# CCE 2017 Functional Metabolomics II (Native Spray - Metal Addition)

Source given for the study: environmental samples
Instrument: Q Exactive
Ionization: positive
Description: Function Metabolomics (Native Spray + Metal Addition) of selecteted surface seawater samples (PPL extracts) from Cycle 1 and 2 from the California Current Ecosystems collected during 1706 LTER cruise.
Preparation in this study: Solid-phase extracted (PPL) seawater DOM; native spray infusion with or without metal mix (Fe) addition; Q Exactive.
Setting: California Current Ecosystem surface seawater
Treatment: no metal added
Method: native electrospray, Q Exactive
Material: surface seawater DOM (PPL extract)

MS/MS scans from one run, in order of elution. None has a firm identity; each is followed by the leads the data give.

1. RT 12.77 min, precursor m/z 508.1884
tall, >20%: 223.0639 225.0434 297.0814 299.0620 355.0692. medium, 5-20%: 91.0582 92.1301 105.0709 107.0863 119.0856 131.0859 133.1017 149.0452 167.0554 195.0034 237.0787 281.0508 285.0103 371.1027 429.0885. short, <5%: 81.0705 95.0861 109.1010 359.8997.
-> Small ions: 149.0452 C5H9O5+, 133.1017 C10H13+, 131.0859 C10H11+, 119.0856 C9H11+, 107.0863 C8H11+. No confident formula. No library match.

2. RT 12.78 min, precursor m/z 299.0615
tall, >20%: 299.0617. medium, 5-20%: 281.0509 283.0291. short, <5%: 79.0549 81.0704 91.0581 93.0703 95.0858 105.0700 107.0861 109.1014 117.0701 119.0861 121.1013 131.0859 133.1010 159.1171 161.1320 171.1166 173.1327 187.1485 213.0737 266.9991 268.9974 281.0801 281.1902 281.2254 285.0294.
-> Reads as metal adduct ion. A better scan would help confirm this. Confidence 0.73.

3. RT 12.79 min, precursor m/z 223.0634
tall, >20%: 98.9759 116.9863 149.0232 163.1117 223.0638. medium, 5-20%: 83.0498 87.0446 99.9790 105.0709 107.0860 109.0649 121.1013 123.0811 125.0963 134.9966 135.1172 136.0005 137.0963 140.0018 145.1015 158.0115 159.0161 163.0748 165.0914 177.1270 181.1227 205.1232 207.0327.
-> Small ions: 125.0963 C8H13O+, 109.0649 C7H9O+, 107.0860 C8H11+, 87.0446 C4H7O2+, 83.0498 C5H7O+. No confident formula. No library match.

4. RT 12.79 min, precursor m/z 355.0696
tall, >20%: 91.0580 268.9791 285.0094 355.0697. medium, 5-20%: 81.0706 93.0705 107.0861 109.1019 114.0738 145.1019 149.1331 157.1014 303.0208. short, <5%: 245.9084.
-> Small ions: 149.1331 C11H17+, 145.1019 C11H13+, 109.1019 C8H13+, 107.0861 C8H11+, 93.0705 C7H9+, 81.0706 C6H9+. No confident formula. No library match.

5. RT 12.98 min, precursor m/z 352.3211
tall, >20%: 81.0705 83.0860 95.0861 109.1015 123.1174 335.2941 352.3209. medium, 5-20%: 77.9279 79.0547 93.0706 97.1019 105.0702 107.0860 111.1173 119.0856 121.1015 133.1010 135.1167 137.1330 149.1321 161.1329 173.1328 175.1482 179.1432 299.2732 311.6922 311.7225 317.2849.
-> The ion is C22H42NO2+. Confidence 1.00.
Annotated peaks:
352.3209 = C22H42NO2+ (precursor)
317.2849 = C22H37O+ (loss of H2O + NH3)
299.2732 = C22H35+ (loss of 2 H2O + NH3)
179.1432 = C12H19O+
175.1482 = C13H19+
173.1328 = C13H17+
161.1329 = C12H17+
149.1321 = C11H17+
137.1330 = C10H17+
135.1167 = C10H15+
133.1010 = C10H13+
123.1174 = C9H15+
119.0856 = C9H11+
111.1173 = C8H15+
109.1015 = C8H13+
107.0860 = C8H11+
105.0702 = C8H9+
97.1019 = C7H13+
95.0861 = C7H11+
93.0706 = C7H9+
83.0860 = C6H11+
81.0705 = C6H9+
79.0547 = C6H7+

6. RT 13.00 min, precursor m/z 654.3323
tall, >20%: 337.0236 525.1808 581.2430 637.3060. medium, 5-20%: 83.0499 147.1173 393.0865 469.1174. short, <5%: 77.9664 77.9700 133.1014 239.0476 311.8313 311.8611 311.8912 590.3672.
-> Tentatively CC(C)(C)c1ccc(OP2(=O)OCC3(CO2)COP(=O)(Oc2ccc(C(C)(C)C)cc2C(C)(C)C)OC3)c(C(C)(C)C)c1 (C33H50O8P2, [M+NH4]+). Class: Organic phosphoric acids and derivatives. Confidence 0.66.
Annotated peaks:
637.3060 = C33H51O8P2+ (loss of NH3)
581.2430 = C29H43O8P2+ (loss of C4H11N)
525.1808 = C25H35O8P2+
469.1174 = C21H27O8P2+
393.0865 = C15H23O8P2+
337.0236 = C11H15O8P2+
239.0476 = C11H12O4P+
147.1173 = C11H15+
83.0499 = C5H7O+
Structure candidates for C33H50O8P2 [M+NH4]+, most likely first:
66% CC(C)(C)c1ccc(OP2(=O)OCC3(CO2)COP(=O)(Oc2ccc(C(C)(C)C)cc2C(C)(C)C)OC3)c(C(C)(C)C)c1
34% something else

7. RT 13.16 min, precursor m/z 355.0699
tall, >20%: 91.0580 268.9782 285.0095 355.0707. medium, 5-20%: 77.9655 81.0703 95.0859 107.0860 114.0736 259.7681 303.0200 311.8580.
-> Small ions: 107.0860 C8H11+, 95.0859 C7H11+, 81.0703 C6H9+. No confident formula. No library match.

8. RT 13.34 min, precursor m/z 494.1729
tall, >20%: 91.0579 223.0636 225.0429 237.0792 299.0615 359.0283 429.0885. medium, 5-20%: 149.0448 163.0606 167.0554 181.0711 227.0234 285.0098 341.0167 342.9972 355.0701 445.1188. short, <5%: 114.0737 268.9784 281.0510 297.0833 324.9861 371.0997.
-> Reads as siloxane background ion. Confidence 0.95.

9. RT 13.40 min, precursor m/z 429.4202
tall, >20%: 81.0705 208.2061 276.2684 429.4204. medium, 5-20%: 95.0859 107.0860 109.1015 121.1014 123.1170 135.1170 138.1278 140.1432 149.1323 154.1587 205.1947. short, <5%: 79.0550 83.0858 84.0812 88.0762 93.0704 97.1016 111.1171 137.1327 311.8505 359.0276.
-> The ion is C29H53N2+. Confidence 1.00.
Annotated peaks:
429.4204 = C29H53N2+ (precursor)
208.2061 = C14H26N+
154.1587 = C10H20N+
149.1323 = C11H17+
140.1432 = C9H18N+
138.1278 = C9H16N+
137.1327 = C10H17+
135.1170 = C10H15+
123.1170 = C9H15+
109.1015 = C8H13+
107.0860 = C8H11+
95.0859 = C7H11+
93.0704 = C7H9+
81.0705 = C6H9+

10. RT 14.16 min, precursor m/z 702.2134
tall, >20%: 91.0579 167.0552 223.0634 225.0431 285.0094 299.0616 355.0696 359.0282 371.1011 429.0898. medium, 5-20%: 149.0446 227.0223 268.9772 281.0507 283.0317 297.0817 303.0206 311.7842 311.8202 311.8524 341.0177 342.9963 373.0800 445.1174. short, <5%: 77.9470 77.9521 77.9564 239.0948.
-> Reads as siloxane background ion. Confidence 0.95.

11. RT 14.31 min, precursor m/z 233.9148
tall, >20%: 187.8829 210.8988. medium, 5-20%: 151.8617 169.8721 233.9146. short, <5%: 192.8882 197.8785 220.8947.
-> Reads as inorganic or metal-containing ion. Confidence 0.80.

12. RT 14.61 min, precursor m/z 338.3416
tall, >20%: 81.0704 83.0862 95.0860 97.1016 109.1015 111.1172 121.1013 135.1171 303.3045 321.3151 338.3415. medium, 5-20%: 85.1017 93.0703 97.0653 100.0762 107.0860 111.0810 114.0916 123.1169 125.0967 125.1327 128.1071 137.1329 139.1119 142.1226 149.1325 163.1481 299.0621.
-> Ion C22H44NO+, likely [M+H]+ of C22H43NO; structure open. Confidence 0.98.
Annotated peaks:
338.3415 = C22H44NO+ (precursor)
321.3151 = C22H41O+ (loss of NH3)
303.3045 = C22H39+ (loss of H2O + NH3)
163.1481 = C12H19+
149.1325 = C11H17+
142.1226 = C8H16NO+
139.1119 = C9H15O+
137.1329 = C10H17+
135.1171 = C10H15+
128.1071 = C7H14NO+
125.1327 = C9H17+
125.0967 = C8H13O+
123.1169 = C9H15+
114.0916 = C6H12NO+
111.1172 = C8H15+
111.0810 = C7H11O+
109.1015 = C8H13+
107.0860 = C8H11+
100.0762 = C5H10NO+
97.1016 = C7H13+
97.0653 = C6H9O+
95.0860 = C7H11+
93.0703 = C7H9+
85.1017 = C6H13+
83.0862 = C6H11+
81.0704 = C6H9+

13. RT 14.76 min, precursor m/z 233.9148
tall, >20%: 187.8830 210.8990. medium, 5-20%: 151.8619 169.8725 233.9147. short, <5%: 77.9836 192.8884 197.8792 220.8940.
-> Reads as inorganic or metal-containing ion. Confidence 0.80.

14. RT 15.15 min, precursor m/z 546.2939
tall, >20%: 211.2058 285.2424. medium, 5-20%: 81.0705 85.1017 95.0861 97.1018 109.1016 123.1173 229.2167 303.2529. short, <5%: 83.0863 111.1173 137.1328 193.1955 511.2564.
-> Tentatively the lipid SQMG 14:0 (C23H44O11S, [M+NH4]+). Confidence 0.67.
Annotated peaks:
303.2529 = C17H35O4+
285.2424 = C17H33O3+
229.2167 = C14H29O2+
211.2058 = C14H27O+
123.1173 = C9H15+
111.1173 = C8H15+
109.1016 = C8H13+
97.1018 = C7H13+
95.0861 = C7H11+
85.1017 = C6H13+
81.0705 = C6H9+

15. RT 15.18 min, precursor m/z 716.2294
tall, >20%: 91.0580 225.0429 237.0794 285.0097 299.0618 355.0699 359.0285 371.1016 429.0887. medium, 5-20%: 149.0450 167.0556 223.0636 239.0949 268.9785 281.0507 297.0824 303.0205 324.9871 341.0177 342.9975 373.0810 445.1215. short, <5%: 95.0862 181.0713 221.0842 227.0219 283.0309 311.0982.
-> Reads as siloxane background ion. Confidence 0.95.

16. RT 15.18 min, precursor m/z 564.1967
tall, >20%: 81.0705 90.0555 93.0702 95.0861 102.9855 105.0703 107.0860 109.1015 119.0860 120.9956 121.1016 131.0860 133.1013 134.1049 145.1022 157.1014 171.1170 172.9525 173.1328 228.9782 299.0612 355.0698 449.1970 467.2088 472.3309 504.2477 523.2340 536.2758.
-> Small ions: 173.1328 C13H17+, 171.1170 C13H15+, 157.1014 C12H13+, 145.1022 C11H13+, 133.1013 C10H13+, 131.0860 C10H11+, 119.0860 C9H11+, 109.1015 C8H13+, 107.0860 C8H11+, 105.0703 C8H9+, 95.0861 C7H11+, 93.0702 C7H9+, 90.0555 C3H8NO2+, 81.0705 C6H9+. No confident formula. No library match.

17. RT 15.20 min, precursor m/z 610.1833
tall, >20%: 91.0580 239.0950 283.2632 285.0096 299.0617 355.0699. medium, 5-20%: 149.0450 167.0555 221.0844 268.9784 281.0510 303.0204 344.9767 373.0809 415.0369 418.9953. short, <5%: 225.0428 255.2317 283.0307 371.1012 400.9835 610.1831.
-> Reads as siloxane background ion. Confidence 0.95.

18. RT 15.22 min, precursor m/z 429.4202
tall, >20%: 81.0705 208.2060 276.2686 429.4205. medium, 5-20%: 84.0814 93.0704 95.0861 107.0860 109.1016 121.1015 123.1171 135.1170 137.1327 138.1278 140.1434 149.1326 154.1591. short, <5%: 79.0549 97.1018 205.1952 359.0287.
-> Tentatively CC(C)=CCNCCCCN(CC=C(C)C)CC1C(C)=CCC2C(C)(C)CCCC12C or a related isomer (C29H52N2, [M+H]+). Confidence 0.51.
Annotated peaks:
429.4205 = C29H53N2+ (precursor)
276.2686 = C19H34N+
208.2060 = C14H26N+
205.1952 = C15H25+
154.1591 = C10H20N+
149.1326 = C11H17+
140.1434 = C9H18N+
138.1278 = C9H16N+
137.1327 = C10H17+
135.1170 = C10H15+
123.1171 = C9H15+
109.1016 = C8H13+
107.0860 = C8H11+
95.0861 = C7H11+
93.0704 = C7H9+
84.0814 = C5H10N+
81.0705 = C6H9+
79.0549 = C6H7+
Structure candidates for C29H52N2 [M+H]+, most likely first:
19% CC(C)=CCNCCCCN(CC=C(C)C)CC1C(C)=CCC2C(C)(C)CCCC12C
10% CC(C)=CCCC(C)=CCCC(C)=CCNCCCCNCC=C(C)CCC=C(C)C (in silico)
71% something else

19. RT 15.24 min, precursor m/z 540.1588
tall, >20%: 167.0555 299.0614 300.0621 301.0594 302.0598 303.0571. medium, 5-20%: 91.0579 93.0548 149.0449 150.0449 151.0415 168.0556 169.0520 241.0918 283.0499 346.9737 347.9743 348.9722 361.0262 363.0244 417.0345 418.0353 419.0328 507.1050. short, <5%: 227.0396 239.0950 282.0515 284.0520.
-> Small ions: 168.0556 C10H6N3+, 149.0449 C5H9O5+, 93.0548 C3H9O3+. No confident formula. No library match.
